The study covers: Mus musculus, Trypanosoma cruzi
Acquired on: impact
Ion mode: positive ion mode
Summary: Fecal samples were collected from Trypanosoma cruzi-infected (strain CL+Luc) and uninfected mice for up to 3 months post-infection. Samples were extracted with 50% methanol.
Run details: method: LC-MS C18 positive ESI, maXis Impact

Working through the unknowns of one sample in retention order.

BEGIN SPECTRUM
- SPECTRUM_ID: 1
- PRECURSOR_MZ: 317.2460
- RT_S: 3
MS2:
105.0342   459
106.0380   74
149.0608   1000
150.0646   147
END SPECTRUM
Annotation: Ion formula C19H34NaO2+; adduct and structure open. This ion alone may not settle the call.

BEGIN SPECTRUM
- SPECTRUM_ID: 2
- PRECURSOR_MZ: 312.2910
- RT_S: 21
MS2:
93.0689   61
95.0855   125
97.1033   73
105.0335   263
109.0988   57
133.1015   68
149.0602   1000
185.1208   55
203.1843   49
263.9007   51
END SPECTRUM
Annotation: Best ion formula, uncertain: C19H38NO2+.

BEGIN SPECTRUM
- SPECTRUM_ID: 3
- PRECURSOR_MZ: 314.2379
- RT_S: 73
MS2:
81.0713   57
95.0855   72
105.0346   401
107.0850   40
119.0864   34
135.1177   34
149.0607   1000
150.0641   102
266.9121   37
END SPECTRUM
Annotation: Best ion formula, uncertain: C17H32NO4+.

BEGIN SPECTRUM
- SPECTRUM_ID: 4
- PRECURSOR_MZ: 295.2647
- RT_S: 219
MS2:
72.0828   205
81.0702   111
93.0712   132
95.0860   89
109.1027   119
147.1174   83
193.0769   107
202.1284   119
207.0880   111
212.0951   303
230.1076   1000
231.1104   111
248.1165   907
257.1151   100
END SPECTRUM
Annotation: No confident formula. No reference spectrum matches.

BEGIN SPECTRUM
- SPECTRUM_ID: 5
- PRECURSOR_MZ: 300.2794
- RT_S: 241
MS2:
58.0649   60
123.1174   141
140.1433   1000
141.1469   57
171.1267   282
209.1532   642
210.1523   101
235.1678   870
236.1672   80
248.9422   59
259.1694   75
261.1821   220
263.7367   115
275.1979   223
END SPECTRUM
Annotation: No confident formula. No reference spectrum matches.

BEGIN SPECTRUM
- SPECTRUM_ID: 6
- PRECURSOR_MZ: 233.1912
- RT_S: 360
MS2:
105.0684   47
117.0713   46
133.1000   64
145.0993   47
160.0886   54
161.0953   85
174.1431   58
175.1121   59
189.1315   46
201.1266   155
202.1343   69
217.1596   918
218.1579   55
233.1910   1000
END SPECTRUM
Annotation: Formula candidates: C16H25O+ (42% of fragment height). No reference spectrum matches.

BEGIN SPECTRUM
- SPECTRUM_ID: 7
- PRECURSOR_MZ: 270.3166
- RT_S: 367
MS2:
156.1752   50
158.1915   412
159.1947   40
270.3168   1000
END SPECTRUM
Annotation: Likely Dimethyldioctylammonium, CCCCCCCC[N+](C)(C)CCCCCCCC (C18H40N, [M]+). Likely class: Organonitrogen compounds.
Chance of each structure for C18H40N [M]+: Dimethyldioctylammonium, CCCCCCCC[N+](C)(C)CCCCCCCC 83% | something else 17%

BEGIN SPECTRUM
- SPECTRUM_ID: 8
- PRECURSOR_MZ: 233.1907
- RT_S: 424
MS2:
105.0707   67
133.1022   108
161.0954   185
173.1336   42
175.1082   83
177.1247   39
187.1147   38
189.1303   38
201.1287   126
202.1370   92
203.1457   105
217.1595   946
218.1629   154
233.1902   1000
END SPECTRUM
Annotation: C16H25O+; most likely C16H24O as [M+H]+. No structure assigned.
Chance of each structure for C16H24O [M+H]+: 1-(3,5-ditert-butylphenyl)ethanone, CC(=O)c1cc(C(C)(C)C)cc(C(C)(C)C)c1 10% | something else 90%

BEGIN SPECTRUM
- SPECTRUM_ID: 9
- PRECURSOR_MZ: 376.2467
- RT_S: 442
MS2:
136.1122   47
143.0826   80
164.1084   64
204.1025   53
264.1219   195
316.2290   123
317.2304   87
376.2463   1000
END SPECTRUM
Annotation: C20H35NNaO4+; most likely C20H35NO4 as [M+Na]+. No structure assigned.

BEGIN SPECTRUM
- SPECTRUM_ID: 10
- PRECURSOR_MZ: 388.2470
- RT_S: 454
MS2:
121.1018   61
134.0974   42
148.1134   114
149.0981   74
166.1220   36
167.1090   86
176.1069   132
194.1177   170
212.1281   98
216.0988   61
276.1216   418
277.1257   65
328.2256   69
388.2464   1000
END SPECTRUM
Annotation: Mass differences fit C2H4O2 to 328.2256. Formula candidates: C18H34N3O6+ (85% of fragment height). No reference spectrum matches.

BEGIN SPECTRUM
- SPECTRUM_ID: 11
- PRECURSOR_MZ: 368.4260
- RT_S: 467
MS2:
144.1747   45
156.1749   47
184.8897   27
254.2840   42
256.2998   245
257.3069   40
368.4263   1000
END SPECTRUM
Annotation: Likely methyltrioctylammonium, CCCCCCCC[N+](C)(CCCCCCCC)CCCCCCCC (C25H54N, [M]+). Likely class: Organonitrogen compounds.
Chance of each structure for C25H54N [M]+: methyltrioctylammonium, CCCCCCCC[N+](C)(CCCCCCCC)CCCCCCCC 79% | something else 21%

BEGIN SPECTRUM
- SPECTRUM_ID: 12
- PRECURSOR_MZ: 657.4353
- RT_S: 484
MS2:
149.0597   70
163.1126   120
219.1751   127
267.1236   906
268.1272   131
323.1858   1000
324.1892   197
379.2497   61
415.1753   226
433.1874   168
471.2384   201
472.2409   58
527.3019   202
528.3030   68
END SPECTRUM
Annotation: Tentatively CC(C)(C)c1cc(CCC(=O)OCC(CO)(CO)COC(=O)CCc2cc(C(C)(C)C)c(O)c(C(C)(C)C)c2)cc(C(C)(C)C)c1O (C39H60O8, [M+H]+). Likely class: Benzene and substituted derivatives.
Chance of each structure for C39H60O8 [M+H]+: CC(C)(C)c1cc(CCC(=O)OCC(CO)(CO)COC(=O)CCc2cc(C(C)(C)C)c(O)c(C(C)(C)C)c2)cc(C(C)(C)C)c1O 65% | CC(C)(C)c1cc(CCC(=O)OCC(C)(COC(=O)CCc2cc(C(C)(C)C)c(O)c(C(C)(C)C)c2)C(O)O)cc(C(C)(C)C)c1O 7% | something else 28%

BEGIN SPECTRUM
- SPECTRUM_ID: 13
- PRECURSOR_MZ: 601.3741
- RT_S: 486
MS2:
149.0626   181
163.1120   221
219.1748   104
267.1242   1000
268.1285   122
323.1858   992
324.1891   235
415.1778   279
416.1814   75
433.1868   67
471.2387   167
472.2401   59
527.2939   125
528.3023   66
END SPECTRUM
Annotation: C35H53O8+; most likely C35H52O8 as [M+H]+. No structure assigned. Likely class: Benzene and substituted derivatives.
Chance of each structure for C35H52O8 [M+H]+: CC(C)(C)c1cc(CCC(=O)OCC(CO)(CO)COC(=O)CCc2cc(C(C)(C)C)c(O)c(C(C)(C)C)c2)ccc1O (in silico) 12% | something else 88%

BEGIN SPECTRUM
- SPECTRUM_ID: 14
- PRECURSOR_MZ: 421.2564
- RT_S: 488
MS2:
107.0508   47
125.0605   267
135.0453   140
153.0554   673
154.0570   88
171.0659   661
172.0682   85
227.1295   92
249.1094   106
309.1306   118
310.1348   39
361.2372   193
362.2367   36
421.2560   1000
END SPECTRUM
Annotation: Mass differences fit C2H4O2 to 361.2372. C22H38NaO6+; most likely C22H38O6 as [M+Na]+. No structure assigned.

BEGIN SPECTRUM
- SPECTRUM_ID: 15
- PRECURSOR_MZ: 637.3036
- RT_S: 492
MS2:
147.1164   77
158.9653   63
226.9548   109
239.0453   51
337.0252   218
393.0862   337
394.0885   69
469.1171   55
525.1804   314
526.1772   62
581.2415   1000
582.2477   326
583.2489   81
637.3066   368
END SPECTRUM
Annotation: Mass differences fit C4H8 to 581.2415. Best ion formula, uncertain: C33H51O8P2+.
Chance of each structure for C33H50O8P2 [M+H]+: CC(C)(C)c1ccc(OP2(=O)OCC3(CO2)COP(=O)(Oc2ccc(C(C)(C)C)cc2C(C)(C)C)OC3)c(C(C)(C)C)c1 47% | something else 53%

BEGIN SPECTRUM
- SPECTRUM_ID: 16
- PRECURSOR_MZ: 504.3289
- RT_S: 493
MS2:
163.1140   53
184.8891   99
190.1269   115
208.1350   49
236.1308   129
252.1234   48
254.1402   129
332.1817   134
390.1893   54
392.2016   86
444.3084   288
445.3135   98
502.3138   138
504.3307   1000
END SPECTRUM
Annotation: Mass differences fit C2H4O2 to 444.3084. Formula candidates: C24H46N3O8+ (81% of fragment height). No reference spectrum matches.

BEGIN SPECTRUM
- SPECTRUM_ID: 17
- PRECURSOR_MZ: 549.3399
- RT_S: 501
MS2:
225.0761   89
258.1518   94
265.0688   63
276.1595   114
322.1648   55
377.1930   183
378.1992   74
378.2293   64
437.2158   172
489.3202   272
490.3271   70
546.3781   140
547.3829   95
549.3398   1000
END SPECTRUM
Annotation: Mass differences fit C2H4O2 to 489.3202. Best ion formula, uncertain: C29H50NaO8+.

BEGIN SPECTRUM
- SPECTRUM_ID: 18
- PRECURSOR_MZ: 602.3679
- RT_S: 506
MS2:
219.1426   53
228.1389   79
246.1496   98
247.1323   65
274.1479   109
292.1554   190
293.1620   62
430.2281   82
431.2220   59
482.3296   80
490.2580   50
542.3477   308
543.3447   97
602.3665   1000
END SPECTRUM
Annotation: Mass differences fit C2H4O2 to 542.3477. Best ion formula, uncertain: C32H53NNaO8+.

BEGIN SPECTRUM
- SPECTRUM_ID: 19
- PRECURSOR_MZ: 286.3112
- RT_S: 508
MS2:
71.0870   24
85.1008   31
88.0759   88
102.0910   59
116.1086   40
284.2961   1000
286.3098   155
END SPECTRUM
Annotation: Ion formula C18H40NO+; adduct and structure open.

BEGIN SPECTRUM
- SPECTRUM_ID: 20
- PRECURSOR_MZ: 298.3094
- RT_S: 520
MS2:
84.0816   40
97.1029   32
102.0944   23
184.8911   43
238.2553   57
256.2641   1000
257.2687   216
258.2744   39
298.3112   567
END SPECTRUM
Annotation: Mass differences fit C3H6 to 256.2641. C19H40NO+; most likely C19H39NO as [M+H]+. No structure assigned.

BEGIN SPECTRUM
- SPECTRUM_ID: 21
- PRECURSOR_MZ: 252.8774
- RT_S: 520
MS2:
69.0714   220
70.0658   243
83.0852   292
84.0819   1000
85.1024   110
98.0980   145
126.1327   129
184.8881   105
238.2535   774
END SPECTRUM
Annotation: No confident formula. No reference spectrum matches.

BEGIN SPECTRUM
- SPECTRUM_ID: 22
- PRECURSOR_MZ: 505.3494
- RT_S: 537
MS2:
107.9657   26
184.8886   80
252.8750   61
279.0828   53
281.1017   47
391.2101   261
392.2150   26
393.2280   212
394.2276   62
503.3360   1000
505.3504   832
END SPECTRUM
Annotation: Formula candidates: C25H49N2O8+ (73% of fragment height). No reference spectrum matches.

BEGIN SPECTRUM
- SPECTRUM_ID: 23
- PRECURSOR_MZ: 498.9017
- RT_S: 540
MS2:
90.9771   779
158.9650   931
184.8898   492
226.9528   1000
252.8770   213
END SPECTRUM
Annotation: Likely inorganic or metal-containing ion.

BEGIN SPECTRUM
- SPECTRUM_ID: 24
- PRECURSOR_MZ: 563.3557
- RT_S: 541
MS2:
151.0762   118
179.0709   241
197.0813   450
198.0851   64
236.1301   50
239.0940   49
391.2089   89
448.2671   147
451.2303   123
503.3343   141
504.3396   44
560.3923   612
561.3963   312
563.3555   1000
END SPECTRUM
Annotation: Mass differences fit C2H4O2 to 503.3343. C30H52NaO8+; most likely C30H52O8 as [M+Na]+. No structure assigned.

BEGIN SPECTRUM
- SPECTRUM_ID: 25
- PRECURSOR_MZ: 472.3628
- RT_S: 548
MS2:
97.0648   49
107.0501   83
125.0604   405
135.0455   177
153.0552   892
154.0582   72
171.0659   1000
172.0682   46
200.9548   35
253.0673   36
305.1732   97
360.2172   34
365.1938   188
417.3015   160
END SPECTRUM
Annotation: C26H50NO6+; most likely C26H46O6 as [M+NH4]+. No structure assigned. This ion alone may not settle the call.

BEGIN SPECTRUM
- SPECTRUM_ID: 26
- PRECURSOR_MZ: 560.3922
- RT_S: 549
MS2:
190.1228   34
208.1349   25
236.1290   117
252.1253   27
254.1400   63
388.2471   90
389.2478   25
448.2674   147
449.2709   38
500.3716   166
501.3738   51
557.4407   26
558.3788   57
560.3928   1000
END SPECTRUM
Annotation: Mass differences fit C2H4O2 to 500.3716. C31H55NNaO6+; most likely C31H55NO6 as [M+Na]+. No structure assigned.

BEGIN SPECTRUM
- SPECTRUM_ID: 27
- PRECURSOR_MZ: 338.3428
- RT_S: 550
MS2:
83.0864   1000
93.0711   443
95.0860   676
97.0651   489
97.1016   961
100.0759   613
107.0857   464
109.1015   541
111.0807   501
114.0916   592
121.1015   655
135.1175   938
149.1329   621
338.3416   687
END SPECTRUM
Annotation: C22H44NO+; most likely C22H43NO as [M+H]+. No structure assigned.

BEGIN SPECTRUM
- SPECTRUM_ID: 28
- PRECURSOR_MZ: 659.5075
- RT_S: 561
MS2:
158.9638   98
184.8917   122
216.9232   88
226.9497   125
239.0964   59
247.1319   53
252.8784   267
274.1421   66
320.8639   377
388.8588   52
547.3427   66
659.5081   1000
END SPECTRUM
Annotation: Likely inorganic or metal-containing ion.

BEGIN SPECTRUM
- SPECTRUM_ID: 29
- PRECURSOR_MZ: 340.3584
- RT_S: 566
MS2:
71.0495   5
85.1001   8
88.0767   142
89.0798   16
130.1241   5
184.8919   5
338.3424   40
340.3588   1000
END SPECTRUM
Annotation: C22H46NO+; most likely C22H45NO as [M+H]+. No structure assigned. A better scan would help confirm this.
Chance of each structure for C22H45NO [M+H]+: N-octadecylbutanamide, CCCCCCCCCCCCCCCCCCNC(=O)CCC 10% | 4-octadecylmorpholine, CCCCCCCCCCCCCCCCCCN1CCOCC1 5% | 2-methyl-N-octadecylpropanamide, CCCCCCCCCCCCCCCCCCNC(=O)C(C)C 3% | something else 82%
